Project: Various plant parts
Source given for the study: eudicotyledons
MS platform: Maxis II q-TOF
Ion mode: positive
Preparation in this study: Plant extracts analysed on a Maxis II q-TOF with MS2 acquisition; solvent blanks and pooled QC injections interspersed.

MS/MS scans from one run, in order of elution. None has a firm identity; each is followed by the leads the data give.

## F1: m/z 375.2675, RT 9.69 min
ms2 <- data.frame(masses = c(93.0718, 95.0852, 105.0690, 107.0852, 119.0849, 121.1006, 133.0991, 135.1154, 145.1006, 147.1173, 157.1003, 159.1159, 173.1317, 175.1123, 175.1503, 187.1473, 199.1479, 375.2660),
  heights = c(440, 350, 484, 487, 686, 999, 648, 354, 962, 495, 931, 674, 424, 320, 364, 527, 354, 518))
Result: Ion formula probably C27H35O+.
Structure candidates, most likely first: 3-hydroxy-10'-apo-alpha-carotenal, CC(C=CC=O)=CC=CC=C(C)C=CC=C(C)C=CC1C(C)=CC(O)CC1(C)C as [M+H-H2O]+: 13% | CC(C=CC=O)=CC=CC=C(C)C=CC=C(C)C=CC1C(C)=CC=CC1(C)C as [M+H]+ (in silico): 9% | other: 78%
Assigned peaks: m/z 95.0852 C7H11+ | m/z 105.0690 C8H9+ | m/z 107.0852 C8H11+ | m/z 119.0849 C9H11+ | m/z 145.1006 C11H13+ | m/z 157.1003 C12H13+ | m/z 159.1159 C12H15+ | m/z 187.1473 C14H19+ | m/z 199.1479 C15H19+ | m/z 375.2660 C27H35O+ precursor

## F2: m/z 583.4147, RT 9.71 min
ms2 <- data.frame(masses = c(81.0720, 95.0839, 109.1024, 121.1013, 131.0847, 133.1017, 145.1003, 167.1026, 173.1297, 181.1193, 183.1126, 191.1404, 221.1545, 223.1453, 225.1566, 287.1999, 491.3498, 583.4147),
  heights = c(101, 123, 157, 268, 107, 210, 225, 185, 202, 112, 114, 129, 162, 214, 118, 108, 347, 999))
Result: Ion formula probably C40H55O3+.

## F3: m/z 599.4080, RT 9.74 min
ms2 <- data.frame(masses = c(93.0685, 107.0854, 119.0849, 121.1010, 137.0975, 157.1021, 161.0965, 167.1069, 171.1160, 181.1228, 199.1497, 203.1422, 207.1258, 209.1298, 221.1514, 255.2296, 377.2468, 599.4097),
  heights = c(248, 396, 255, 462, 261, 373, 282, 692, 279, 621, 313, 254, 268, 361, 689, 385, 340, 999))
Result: Ion formula probably C40H55O4+.

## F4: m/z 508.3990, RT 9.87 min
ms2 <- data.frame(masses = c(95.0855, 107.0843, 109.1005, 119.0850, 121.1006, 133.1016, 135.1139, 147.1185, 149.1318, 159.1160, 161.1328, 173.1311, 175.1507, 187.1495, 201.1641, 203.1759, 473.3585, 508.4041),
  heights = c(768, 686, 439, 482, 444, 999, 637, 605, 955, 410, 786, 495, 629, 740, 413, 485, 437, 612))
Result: Ion formula probably C30H54NO5+.

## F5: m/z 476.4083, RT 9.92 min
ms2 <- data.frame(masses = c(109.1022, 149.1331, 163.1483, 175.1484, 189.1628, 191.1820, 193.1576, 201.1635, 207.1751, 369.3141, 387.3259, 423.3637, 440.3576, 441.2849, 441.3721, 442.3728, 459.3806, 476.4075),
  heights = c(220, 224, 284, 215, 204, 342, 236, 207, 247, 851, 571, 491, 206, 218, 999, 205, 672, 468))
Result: C30H54NO3+; most likely C30H50O3 as [M+NH4]+. No structure assigned. A better scan would help confirm this.
Assigned peaks: m/z 163.1483 C12H19+ | m/z 189.1628 C14H21+ | m/z 193.1576 C13H21O+ | m/z 201.1635 C15H21+ | m/z 387.3259 C26H43O2+ (C4H11NO lost) | m/z 441.3721 C30H49O2+ (H2O + NH3 lost) | m/z 459.3806 C30H51O3+ (NH3 lost) | m/z 476.4075 C30H54NO3+ precursor

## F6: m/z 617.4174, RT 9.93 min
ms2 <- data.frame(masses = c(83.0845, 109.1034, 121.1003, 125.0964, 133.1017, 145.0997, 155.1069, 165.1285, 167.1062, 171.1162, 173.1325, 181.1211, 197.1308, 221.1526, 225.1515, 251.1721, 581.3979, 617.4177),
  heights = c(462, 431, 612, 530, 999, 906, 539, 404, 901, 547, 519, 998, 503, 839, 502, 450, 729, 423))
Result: Ion formula probably C40H57O5+.
Assigned peaks: m/z 83.0845 C6H11+ | m/z 125.0964 C8H13O+ | m/z 145.0997 C11H13+ | m/z 155.1069 C9H15O2+ | m/z 167.1062 C10H15O2+ | m/z 171.1162 C13H15+ | m/z 181.1211 C11H17O2+ | m/z 197.1308 C15H17+ | m/z 221.1526 C14H21O2+ | m/z 581.3979 C40H53O3+ (2 H2O lost) | m/z 617.4177 C40H57O5+ precursor

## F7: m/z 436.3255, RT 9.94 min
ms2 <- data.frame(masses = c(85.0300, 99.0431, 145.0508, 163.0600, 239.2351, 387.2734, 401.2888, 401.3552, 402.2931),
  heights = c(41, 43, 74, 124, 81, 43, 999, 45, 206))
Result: Losses from the precursor: H2O + NH3 to 401.2888. Candidate ion formulas, none certain: C22H46NO7+ (55% of fragment height).

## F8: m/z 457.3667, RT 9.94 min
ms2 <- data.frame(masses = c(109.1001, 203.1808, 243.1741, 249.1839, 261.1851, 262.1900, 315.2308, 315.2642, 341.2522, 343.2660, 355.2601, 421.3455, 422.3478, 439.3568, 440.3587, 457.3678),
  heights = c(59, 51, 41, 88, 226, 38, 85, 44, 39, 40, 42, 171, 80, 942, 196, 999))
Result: C30H49O3+; most likely C30H48O3 as [M+H]+. No structure assigned.
Assigned peaks: m/z 109.1001 C8H13+ | m/z 243.1741 C17H23O+ | m/z 249.1839 C16H25O2+ | m/z 261.1851 C17H25O2+ | m/z 315.2308 C21H31O2+ | m/z 421.3455 C30H45O+ (2 H2O lost) | m/z 439.3568 C30H47O2+ (H2O lost) | m/z 457.3678 C30H49O3+ precursor
